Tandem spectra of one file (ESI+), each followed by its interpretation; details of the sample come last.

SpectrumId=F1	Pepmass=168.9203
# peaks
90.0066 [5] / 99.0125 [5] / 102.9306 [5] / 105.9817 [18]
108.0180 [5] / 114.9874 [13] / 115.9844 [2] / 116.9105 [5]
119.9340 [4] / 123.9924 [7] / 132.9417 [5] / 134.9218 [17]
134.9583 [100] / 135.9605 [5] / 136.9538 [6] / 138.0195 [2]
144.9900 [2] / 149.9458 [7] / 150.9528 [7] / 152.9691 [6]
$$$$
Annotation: Likely inorganic or metal-containing ion. Retention 3.8 min.

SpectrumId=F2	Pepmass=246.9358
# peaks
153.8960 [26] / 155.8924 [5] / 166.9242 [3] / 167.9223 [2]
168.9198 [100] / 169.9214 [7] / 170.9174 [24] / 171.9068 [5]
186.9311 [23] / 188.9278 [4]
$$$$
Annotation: Likely inorganic or metal-containing ion. Retention 3.9 min.

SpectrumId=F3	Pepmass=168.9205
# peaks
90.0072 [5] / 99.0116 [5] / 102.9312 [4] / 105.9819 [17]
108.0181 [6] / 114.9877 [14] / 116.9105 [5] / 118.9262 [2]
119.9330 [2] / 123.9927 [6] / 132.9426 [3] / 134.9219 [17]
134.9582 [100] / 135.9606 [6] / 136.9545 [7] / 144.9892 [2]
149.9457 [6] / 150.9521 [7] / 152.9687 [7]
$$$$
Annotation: Likely inorganic or metal-containing ion. Retention 3.9 min.

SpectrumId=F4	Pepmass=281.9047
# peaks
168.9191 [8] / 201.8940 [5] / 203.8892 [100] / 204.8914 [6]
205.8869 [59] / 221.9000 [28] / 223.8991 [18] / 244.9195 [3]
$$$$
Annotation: Likely inorganic or metal-containing ion. Retention 3.9 min.

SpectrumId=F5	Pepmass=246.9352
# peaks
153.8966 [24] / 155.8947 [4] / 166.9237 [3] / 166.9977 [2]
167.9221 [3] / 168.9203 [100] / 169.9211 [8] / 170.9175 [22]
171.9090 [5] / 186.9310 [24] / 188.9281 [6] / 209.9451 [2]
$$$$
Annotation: Likely inorganic or metal-containing ion. Retention 4.0 min.

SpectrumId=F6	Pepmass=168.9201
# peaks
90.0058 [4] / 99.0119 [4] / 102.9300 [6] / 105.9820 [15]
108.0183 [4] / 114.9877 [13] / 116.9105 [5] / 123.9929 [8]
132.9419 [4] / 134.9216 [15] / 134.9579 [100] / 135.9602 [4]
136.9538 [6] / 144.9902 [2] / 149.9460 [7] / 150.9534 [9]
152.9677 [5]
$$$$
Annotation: Likely inorganic or metal-containing ion. Retention 4.0 min.

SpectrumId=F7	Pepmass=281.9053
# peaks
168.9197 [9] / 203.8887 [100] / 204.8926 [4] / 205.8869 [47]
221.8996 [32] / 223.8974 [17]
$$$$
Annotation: Likely inorganic or metal-containing ion. Retention 4.0 min.

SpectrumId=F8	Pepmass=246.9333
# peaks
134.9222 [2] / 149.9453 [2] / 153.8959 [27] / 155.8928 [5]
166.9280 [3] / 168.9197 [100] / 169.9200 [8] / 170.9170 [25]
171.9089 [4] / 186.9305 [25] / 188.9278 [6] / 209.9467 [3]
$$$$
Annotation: Likely inorganic or metal-containing ion. Retention 4.1 min.

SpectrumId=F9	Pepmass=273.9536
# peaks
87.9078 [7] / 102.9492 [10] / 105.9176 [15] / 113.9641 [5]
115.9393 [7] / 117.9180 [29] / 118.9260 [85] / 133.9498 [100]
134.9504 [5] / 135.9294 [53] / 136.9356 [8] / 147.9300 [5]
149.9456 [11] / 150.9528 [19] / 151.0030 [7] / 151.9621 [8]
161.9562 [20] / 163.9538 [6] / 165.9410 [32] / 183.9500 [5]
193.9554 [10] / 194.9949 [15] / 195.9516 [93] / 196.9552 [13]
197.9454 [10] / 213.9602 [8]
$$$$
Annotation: Likely inorganic or metal-containing ion. Retention 4.5 min.

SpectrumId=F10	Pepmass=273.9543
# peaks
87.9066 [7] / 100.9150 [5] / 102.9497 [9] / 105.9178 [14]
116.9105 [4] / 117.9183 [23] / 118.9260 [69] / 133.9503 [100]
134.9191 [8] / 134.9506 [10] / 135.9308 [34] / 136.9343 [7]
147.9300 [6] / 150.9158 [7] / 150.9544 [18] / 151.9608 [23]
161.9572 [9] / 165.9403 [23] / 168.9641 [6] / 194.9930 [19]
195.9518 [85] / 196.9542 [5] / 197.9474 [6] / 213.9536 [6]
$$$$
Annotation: Likely inorganic or metal-containing ion. Retention 4.5 min.

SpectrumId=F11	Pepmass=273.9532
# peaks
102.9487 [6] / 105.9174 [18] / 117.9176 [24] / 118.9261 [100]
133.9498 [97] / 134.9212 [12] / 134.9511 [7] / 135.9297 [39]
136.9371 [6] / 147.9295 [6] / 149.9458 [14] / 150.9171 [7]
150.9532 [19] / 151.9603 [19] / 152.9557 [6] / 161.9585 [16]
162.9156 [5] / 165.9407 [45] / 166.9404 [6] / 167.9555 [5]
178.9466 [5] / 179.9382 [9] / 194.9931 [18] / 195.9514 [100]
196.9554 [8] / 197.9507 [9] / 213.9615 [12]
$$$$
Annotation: Likely inorganic or metal-containing ion. Retention 4.6 min.

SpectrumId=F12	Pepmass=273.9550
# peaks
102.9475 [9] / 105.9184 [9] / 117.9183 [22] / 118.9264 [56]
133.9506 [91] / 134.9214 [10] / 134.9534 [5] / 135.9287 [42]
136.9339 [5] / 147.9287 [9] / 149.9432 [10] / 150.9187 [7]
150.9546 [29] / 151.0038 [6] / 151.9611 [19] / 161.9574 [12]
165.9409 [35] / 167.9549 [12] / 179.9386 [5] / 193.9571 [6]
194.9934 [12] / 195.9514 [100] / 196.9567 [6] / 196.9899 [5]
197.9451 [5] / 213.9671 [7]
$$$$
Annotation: Likely inorganic or metal-containing ion. Retention 4.8 min.

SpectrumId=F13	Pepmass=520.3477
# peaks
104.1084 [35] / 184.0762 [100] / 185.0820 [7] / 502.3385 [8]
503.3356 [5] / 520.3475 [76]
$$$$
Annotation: Ion C26H51NO7P+, likely [M+H]+ of C26H50NO7P; structure open. Class: Glycerophospholipids. Retention 16.7 min.

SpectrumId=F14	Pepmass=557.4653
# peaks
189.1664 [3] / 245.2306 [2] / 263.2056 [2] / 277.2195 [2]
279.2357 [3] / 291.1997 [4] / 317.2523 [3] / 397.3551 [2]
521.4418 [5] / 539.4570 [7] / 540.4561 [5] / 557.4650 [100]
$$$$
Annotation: Precursor loses H2O to 539.4570, 2 H2O to 521.4418. Ion formula probably C36H61O4+. This scan alone may not settle the call. Retention 18.2 min.

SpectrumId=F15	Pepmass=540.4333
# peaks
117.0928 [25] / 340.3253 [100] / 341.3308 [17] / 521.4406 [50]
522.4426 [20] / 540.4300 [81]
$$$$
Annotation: Ion formula probably C31H58NO6+. This scan alone may not settle the call. Retention 18.3 min.
Chance of each structure for C31H57NO6 [M+H]+: CCCCCCCCCCCCCCCC(=O)OCCN1C(C)(C)CC(OC(=O)CCC(=O)O)CC1(C)C (in silico) (0.14); none of these (0.86)

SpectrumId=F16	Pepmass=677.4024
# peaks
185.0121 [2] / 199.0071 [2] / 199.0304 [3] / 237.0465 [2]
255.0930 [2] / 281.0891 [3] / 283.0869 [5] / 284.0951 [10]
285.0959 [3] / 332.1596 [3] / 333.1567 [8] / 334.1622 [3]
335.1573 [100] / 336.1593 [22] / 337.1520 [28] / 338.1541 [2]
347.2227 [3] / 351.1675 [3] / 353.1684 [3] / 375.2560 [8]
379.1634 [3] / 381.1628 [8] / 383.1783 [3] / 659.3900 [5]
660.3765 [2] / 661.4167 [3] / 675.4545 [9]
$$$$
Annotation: Formula candidates: C31H57N4O12+ 0.34; C36H57N2O10+ 0.18. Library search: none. Retention 18.7 min.

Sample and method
Organism or sample type: Desmonostoc sp.
Mass spectrometer: impact
Preparation in this study: Cyanobacterial extracts fractionated by activity-guided chromatography; bioactive fractions analysed by LC-HRMS/MS (Bruker impact QTOF) and GNPS dereplication.
Strain: Cc2 (strain 142)
Fraction: BA4
Title: Fractionation of strain 142 and 5
MassIVE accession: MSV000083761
